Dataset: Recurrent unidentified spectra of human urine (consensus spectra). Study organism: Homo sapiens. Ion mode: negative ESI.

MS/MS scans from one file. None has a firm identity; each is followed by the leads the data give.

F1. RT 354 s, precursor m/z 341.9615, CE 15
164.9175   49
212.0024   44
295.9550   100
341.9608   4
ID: Likely inorganic or metal-containing ion. This scan alone may not settle the call. (p = 0.78)

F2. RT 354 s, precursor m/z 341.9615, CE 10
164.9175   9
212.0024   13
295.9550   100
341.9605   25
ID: Likely inorganic or metal-containing ion. This scan alone may not settle the call. (p = 0.78)

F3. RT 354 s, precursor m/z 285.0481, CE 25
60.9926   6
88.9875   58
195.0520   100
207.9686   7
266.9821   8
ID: Formula candidates: C9H9N4O7- 0.66. If right, neutral C9H10N4O7, [M-H]-. If C9H9N4O7-: peaks explained: 195.0520 C7H7N4O3-, 88.9875 C2HO4-, 60.9926 CHO3-. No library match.
